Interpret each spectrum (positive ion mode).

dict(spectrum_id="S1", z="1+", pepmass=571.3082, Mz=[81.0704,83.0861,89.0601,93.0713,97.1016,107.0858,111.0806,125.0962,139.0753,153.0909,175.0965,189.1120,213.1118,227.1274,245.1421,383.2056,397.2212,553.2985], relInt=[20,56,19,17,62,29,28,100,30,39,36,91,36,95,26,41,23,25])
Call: Best ion formula, uncertain: C29H47O11+. A better scan would help confirm this. Estimated probability 0.73. Observed at 286 s.
Fragment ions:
81.0704 C6H9+
83.0861 C6H11+
89.0601 C4H9O2+
97.1016 C7H13+
107.0858 C8H11+
111.0806 C7H11O+
125.0962 C8H13O+
139.0753 C8H11O2+
153.0909 C9H13O2+
175.0965 C8H15O4+
189.1120 C9H17O4+
213.1118 C11H17O4+
227.1274 C12H19O4+
383.2056 C20H31O7+
397.2212 C21H33O7+
553.2985 C29H45O10+ (H2O lost)

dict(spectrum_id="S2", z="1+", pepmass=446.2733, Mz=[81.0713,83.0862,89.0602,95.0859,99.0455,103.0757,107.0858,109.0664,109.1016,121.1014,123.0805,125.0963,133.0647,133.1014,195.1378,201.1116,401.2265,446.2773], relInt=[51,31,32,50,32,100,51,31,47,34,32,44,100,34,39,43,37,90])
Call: Best ion formula, uncertain: C22H40NO8+. A better scan would help confirm this. Observed at 286 s.

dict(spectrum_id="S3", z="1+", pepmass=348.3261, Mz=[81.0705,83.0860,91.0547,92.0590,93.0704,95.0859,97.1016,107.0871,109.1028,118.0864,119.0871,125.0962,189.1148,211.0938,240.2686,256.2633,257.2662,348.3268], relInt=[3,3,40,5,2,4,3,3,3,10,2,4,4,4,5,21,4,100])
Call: Ion C23H42NO+, likely [M]+ of C23H42NO; structure open. Class: Benzene and substituted derivatives. Estimated probability 0.85. Observed at 286 s.
Fragment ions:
81.0705 C6H9+
83.0860 C6H11+
91.0547 C7H7+
93.0704 C7H9+
95.0859 C7H11+
97.1016 C7H13+
125.0962 C8H13O+
240.2686 C16H34N+
256.2633 C16H34NO+ (C7H8 lost)
348.3268 C23H42NO+ precursor
Ranked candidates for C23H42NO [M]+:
CCCCCCCCCCCCC(O)C[N+](C)(C)Cc1ccccc1 (in silico) (8%)
CC(O)CCCCCCCCCCCC[N+](C)(C)Cc1ccccc1 (in silico) (3%)
none of these (89%)

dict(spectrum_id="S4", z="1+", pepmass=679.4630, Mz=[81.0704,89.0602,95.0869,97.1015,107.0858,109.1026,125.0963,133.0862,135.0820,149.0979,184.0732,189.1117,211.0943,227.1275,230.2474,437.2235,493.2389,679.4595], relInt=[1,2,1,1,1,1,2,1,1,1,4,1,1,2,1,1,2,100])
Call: Small ions: 125.0963 C8H13O+, 107.0858 C8H11+, 97.1015 C7H13+, 89.0602 C4H9O2+, 81.0704 C6H9+. Often a marker: 89.0602 (polyethylene glycol unit); isomers are possible. No confident formula. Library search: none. Observed at 287 s.

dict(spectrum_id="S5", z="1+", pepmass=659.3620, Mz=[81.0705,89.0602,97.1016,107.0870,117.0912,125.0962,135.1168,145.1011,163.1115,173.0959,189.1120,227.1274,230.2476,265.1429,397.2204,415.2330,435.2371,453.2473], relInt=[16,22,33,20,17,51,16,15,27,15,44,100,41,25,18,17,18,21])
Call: Best ion formula, uncertain: C31H56NaO13+. The call may need more than this one scan. Estimated probability 0.70. Observed at 287 s.
Fragment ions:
81.0705 C6H9+
89.0602 C4H9O2+
97.1016 C7H13+
117.0912 C6H13O2+
125.0962 C8H13O+
135.1168 C10H15+
145.1011 C11H13+
163.1115 C11H15O+
173.0959 C12H13O+
189.1120 C9H17O4+
227.1274 C12H19O4+
265.1429 C15H21O4+
397.2204 C19H34NaO7+
415.2330 C21H35O8+
435.2371 C22H36NaO7+
453.2473 C22H38NaO8+

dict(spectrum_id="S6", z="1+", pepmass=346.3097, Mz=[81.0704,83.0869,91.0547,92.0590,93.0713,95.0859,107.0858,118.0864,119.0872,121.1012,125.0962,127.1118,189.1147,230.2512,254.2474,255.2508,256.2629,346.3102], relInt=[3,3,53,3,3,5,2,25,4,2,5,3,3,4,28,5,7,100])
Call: [M]+ of C23H40NO; a weak lead is CC(=O)CCCCCCCCCCCC[N+](C)(C)Cc1ccccc1 or something close to it. Class: Benzene and substituted derivatives. Estimated probability 0.65. Observed at 288 s.
Fragment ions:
81.0704 C6H9+
91.0547 C7H7+
95.0859 C7H11+
107.0858 C8H11+
121.1012 C9H13+
125.0962 C8H13O+
127.1118 C8H15O+
254.2474 C16H32NO+ (C7H8 lost)
256.2629 C16H34NO+ (C7H6 lost)
346.3102 C23H40NO+ precursor
Ranked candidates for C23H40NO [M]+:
CC(=O)CCCCCCCCCCCC[N+](C)(C)Cc1ccccc1 (65%)
none of these (35%)

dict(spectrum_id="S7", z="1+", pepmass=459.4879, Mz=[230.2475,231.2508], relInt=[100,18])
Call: Best ion formula, uncertain: C28H63N2O2+. Estimated probability 0.71. Observed at 288 s.
Fragment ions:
230.2475 C14H32NO+

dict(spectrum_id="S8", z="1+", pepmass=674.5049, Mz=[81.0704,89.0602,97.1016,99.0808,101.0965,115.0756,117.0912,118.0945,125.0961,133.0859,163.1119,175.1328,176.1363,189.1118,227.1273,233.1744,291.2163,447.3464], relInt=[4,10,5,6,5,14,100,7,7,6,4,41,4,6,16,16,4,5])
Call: Tentatively PPG (11), CC(O)COC(C)COC(C)COC(C)COC(C)COC(C)COC(C)COC(C)COC(C)COC(C)COC(C)CO (C33H68O12, [M+NH4]+). Class: Organooxygen compounds. Estimated probability 0.51. Observed at 288 s.
Fragment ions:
89.0602 C4H9O2+
97.1016 C7H13+
99.0808 C6H11O+
101.0965 C6H13O+
115.0756 C6H11O2+
117.0912 C6H13O2+
125.0961 C8H13O+
175.1328 C9H19O3+
189.1118 C9H17O4+
227.1273 C12H19O4+
233.1744 C12H25O4+
Ranked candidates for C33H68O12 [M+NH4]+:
PPG (11), CC(O)COC(C)COC(C)COC(C)COC(C)COC(C)COC(C)COC(C)COC(C)COC(C)COC(C)CO (51%)
none of these (49%)

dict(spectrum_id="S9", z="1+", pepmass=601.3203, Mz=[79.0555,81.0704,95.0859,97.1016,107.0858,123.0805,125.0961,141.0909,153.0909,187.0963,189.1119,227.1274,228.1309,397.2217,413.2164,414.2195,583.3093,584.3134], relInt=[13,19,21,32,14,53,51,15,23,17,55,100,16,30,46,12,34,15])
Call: Ion C30H49O12+, likely [M+H]+ of C30H48O12; structure open. A better scan would help confirm this. Estimated probability 0.84. Observed at 289 s.
Fragment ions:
81.0704 C6H9+
95.0859 C7H11+
97.1016 C7H13+
107.0858 C8H11+
123.0805 C8H11O+
125.0961 C8H13O+
141.0909 C8H13O2+
153.0909 C9H13O2+
187.0963 C9H15O4+
189.1119 C9H17O4+
227.1274 C12H19O4+
397.2217 C21H33O7+
413.2164 C21H33O8+
583.3093 C30H47O11+ (H2O lost)

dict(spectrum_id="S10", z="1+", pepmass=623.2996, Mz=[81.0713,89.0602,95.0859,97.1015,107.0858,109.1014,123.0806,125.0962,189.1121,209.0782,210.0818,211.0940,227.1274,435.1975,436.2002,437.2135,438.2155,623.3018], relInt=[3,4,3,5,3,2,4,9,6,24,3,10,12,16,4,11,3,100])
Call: Best ion formula, uncertain: C30H48NaO12+. Estimated probability 0.58. Observed at 289 s.
Fragment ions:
89.0602 C4H9O2+
95.0859 C7H11+
97.1015 C7H13+
107.0858 C8H11+
109.1014 C8H13+
123.0806 C8H11O+
125.0962 C8H13O+
189.1121 C9H17O4+
209.0782 C9H14NaO4+
211.0940 C9H16NaO4+
227.1274 C12H19O4+
435.1975 C21H32NaO8+
437.2135 C21H34NaO8+
623.3018 C30H48NaO12+ precursor

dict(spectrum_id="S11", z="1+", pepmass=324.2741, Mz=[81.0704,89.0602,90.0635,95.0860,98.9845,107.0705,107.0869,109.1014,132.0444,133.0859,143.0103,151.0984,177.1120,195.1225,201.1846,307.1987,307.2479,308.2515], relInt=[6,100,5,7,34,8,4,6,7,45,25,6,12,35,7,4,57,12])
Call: Tentatively CCCCCCCCOCCOCCOCCOCCO (C16H34O5, [M+NH4]+). Estimated probability 0.67. Observed at 289 s.
Fragment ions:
81.0704 C6H9+
89.0602 C4H9O2+
95.0860 C7H11+
107.0705 C4H11O3+
109.1014 C8H13+
177.1120 C8H17O4+
195.1225 C8H19O5+
307.2479 C16H35O5+ (NH3 lost)
Ranked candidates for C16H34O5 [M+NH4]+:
CCCCCCCCOCCOCCOCCOCCO (67%)
none of these (33%)

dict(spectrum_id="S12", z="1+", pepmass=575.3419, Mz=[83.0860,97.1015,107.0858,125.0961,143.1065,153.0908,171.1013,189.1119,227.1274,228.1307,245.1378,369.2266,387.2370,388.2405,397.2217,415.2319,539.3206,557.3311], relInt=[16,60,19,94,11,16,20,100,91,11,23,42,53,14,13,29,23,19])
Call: Best ion formula, uncertain: C29H51O11+. Observed at 289 s.
Fragment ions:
83.0860 C6H11+
97.1015 C7H13+
107.0858 C8H11+
125.0961 C8H13O+
143.1065 C8H15O2+
153.0908 C9H13O2+
171.1013 C9H15O3+
189.1119 C9H17O4+
227.1274 C12H19O4+
245.1378 C12H21O5+
369.2266 C20H33O6+
387.2370 C20H35O7+
397.2217 C21H33O7+
415.2319 C21H35O8+
539.3206 C29H47O9+ (2 H2O lost)
557.3311 C29H49O10+ (H2O lost)

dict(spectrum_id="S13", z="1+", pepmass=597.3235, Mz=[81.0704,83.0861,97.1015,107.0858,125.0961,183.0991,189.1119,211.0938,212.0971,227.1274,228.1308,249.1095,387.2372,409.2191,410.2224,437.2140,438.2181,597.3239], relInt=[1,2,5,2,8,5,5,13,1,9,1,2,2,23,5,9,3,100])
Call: Best ion formula, uncertain: C29H50NaO11+. Observed at 290 s.
Fragment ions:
81.0704 C6H9+
83.0861 C6H11+
97.1015 C7H13+
107.0858 C8H11+
125.0961 C8H13O+
183.0991 C8H16NaO3+
189.1119 C9H17O4+
211.0938 C9H16NaO4+
227.1274 C12H19O4+
249.1095 C12H18NaO4+
409.2191 C20H34NaO7+
437.2140 C21H34NaO8+
597.3239 C29H50NaO11+ precursor

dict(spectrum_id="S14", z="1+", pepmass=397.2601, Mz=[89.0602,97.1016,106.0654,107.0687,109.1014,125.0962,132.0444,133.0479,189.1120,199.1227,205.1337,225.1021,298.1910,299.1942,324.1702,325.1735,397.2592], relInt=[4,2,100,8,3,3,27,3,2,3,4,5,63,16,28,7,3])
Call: Tentatively CCCCNC(=O)Nc1ccc(Cc2ccc(NC(=O)NCCCC)cc2)cc1 (C23H32N4O2, [M+H]+). Estimated probability 0.51. Observed at 290 s.
Fragment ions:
106.0654 C7H8N+
132.0444 C8H6NO+
205.1337 C12H17N2O+
225.1021 C14H13N2O+
298.1910 C18H24N3O+ (C5H9NO lost)
324.1702 C19H22N3O2+ (C4H11N lost)
397.2592 C23H33N4O2+ precursor
Ranked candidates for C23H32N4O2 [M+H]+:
CCCCNC(=O)Nc1ccc(Cc2ccc(NC(=O)NCCCC)cc2)cc1 (51%)
CC(C)CNC(=O)Nc1ccc(Cc2ccc(NC(=O)NCC(C)C)cc2)cc1 (13%)
none of these (36%)

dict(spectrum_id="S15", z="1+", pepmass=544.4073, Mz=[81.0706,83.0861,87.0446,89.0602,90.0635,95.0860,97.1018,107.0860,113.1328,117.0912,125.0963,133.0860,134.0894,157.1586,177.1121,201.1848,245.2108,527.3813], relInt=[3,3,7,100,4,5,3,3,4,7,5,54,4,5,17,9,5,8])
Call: Tentatively CCCCCCCCOCCOCCOCCOCCOCCOCCOCCOCCOCCO (C26H54O10, [M+NH4]+). Class: Organooxygen compounds. Estimated probability 0.63. Observed at 291 s.
Fragment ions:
87.0446 C4H7O2+
89.0602 C4H9O2+
95.0860 C7H11+
113.1328 C8H17+
117.0912 C6H13O2+
125.0963 C8H13O+
157.1586 C10H21O+
177.1121 C8H17O4+
201.1848 C12H25O2+
245.2108 C14H29O3+
527.3813 C26H55O10+ (NH3 lost)
Ranked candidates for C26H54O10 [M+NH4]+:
CCCCCCCCOCCOCCOCCOCCOCCOCCOCCOCCOCCO (63%)
CCCCC(CC)COCCOCCOCCOCCOCCOCCOCCOCCOCCO (4%)
none of these (33%)

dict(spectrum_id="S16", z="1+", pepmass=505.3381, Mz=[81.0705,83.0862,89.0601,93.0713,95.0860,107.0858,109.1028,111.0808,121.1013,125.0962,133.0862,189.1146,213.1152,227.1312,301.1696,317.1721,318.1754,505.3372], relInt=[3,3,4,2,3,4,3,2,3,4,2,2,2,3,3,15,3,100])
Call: Small ions: 125.0962 C8H13O+, 121.1013 C9H13+, 111.0808 C7H11O+, 107.0858 C8H11+, 95.0860 C7H11+, 89.0601 C4H9O2+, 83.0862 C6H11+, 81.0705 C6H9+. Often a marker: 89.0601 (polyethylene glycol unit); isomers are possible. No confident formula. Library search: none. Observed at 291 s.

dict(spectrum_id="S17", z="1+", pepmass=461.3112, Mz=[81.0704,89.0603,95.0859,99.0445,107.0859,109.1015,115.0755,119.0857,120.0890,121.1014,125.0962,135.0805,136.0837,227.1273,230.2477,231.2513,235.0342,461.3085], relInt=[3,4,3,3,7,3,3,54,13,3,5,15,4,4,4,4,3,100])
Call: Small ions: 135.0805 C9H11O+, 125.0962 C8H13O+, 119.0857 C9H11+, 115.0755 C6H11O2+, 109.1015 C8H13+, 107.0859 C8H11+, 95.0859 C7H11+, 89.0603 C4H9O2+, 81.0704 C6H9+. Ranked ion formulas (unconfirmed): C25H41N4O4+ (score 0.13, explains 92%). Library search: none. Observed at 292 s.

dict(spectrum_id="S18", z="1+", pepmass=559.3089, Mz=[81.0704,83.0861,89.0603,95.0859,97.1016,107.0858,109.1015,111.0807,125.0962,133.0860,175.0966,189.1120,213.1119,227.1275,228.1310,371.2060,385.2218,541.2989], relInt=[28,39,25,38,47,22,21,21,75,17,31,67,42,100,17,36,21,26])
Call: Neutral losses: H2O to 541.2989. Small ions: 125.0962 C8H13O+, 111.0807 C7H11O+, 109.1015 C8H13+, 107.0858 C8H11+, 97.1016 C7H13+, 95.0859 C7H11+, 89.0603 C4H9O2+, 83.0861 C6H11+, 81.0704 C6H9+. Often a marker: 89.0603 (polyethylene glycol unit); isomers are possible. Ranked ion formulas (unconfirmed): C28H47O11+ (score 0.47, explains 96%). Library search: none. Observed at 292 s.

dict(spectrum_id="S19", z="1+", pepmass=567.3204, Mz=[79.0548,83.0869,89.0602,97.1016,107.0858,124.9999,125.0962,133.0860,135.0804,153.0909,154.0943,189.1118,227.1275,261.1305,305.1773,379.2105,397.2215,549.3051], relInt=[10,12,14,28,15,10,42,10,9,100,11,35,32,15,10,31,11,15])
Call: Small ions: 135.0804 C9H11O+, 125.0962 C8H13O+, 107.0858 C8H11+, 97.1016 C7H13+, 89.0602 C4H9O2+, 79.0548 C6H7+. No confident formula. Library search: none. Observed at 293 s.

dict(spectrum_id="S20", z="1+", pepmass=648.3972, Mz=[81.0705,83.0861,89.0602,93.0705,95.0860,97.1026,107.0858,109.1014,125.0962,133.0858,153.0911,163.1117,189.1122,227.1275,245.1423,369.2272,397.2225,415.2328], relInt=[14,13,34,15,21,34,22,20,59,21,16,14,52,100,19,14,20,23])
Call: Best ion formula, uncertain: C32H58NO12+. Observed at 293 s.
Fragment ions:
81.0705 C6H9+
83.0861 C6H11+
89.0602 C4H9O2+
93.0705 C7H9+
95.0860 C7H11+
107.0858 C8H11+
109.1014 C8H13+
125.0962 C8H13O+
153.0911 C9H13O2+
163.1117 C11H15O+
189.1122 C9H17O4+
227.1275 C12H19O4+
245.1423 C15H19NO2+•
369.2272 C20H33O6+
397.2225 C21H33O7+
415.2328 C21H35O8+

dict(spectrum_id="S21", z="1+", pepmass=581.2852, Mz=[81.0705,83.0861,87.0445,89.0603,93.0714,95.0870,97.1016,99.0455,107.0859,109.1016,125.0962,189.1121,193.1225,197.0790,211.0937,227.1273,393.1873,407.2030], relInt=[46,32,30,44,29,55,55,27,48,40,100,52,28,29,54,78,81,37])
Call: Small ions: 125.0962 C8H13O+, 109.1016 C8H13+, 107.0859 C8H11+, 97.1016 C7H13+, 89.0603 C4H9O2+, 87.0445 C4H7O2+, 83.0861 C6H11+, 81.0705 C6H9+. Often a marker: 89.0603 (polyethylene glycol unit); isomers are possible. No confident formula. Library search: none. Observed at 293 s.

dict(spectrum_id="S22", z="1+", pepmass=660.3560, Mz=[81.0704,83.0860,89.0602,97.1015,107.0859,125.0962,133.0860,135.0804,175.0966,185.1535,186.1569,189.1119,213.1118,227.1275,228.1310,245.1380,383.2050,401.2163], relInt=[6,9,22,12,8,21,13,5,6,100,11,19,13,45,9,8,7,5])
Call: Best ion formula, uncertain: C30H55NNaO13+. This ion alone may not settle the call. Estimated probability 0.85. Observed at 293 s.
Fragment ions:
81.0704 C6H9+
83.0860 C6H11+
89.0602 C4H9O2+
97.1015 C7H13+
107.0859 C8H11+
125.0962 C8H13O+
135.0804 C9H11O+
175.0966 C8H15O4+
185.1535 C11H21O2+
189.1119 C9H17O4+
213.1118 C11H17O4+
227.1275 C12H19O4+
245.1380 C12H21O5+

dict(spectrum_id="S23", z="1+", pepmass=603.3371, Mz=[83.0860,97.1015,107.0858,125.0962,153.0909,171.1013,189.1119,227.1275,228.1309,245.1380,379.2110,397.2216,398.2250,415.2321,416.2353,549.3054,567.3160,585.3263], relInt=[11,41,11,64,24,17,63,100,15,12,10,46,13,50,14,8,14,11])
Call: Best ion formula, uncertain: C30H51O12+. Observed at 294 s.
Fragment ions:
83.0860 C6H11+
97.1015 C7H13+
107.0858 C8H11+
125.0962 C8H13O+
153.0909 C9H13O2+
171.1013 C9H15O3+
189.1119 C9H17O4+
227.1275 C12H19O4+
245.1380 C12H21O5+
379.2110 C21H31O6+
397.2216 C21H33O7+
415.2321 C21H35O8+
549.3054 C30H45O9+ (3 H2O lost)
567.3160 C30H47O10+ (2 H2O lost)
585.3263 C30H49O11+ (H2O lost)

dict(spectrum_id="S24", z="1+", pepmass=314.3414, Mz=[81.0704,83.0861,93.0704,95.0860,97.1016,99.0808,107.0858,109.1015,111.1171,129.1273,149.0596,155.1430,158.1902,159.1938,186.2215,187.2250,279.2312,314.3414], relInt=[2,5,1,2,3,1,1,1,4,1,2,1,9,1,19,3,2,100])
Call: Best ion formula, uncertain: C20H44NO+. Estimated probability 0.82. Observed at 294 s.
Fragment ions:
81.0704 C6H9+
83.0861 C6H11+
95.0860 C7H11+
97.1016 C7H13+
99.0808 C6H11O+
109.1015 C8H13+
111.1171 C8H15+
129.1273 C8H17O+
155.1430 C10H19O+
158.1902 C10H24N+
186.2215 C12H28N+
314.3414 C20H44NO+ precursor

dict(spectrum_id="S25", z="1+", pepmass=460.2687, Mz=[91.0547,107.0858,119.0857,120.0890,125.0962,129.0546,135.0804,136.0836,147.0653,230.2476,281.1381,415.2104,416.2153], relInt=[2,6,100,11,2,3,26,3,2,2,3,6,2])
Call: Ranked ion formulas (unconfirmed): C26H38NO6+ (score 0.65, explains 86%). Assuming C26H38NO6+: assigned ions: 415.2104 C24H31O6+, 135.0804 C9H11O+, 119.0857 C9H11+, 107.0858 C8H11+. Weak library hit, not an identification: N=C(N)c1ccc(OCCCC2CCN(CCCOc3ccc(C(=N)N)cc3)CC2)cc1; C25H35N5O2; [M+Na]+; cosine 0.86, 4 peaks. Observed at 294 s.

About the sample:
Species: Homo sapiens
Acquired on: Q Exactive
Preparation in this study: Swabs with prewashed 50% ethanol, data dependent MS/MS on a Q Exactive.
Run details: extract: 50% ethanol swab; material: skin or object surface swab
Data set: MS Group 4 Person 4.1 through 4.4
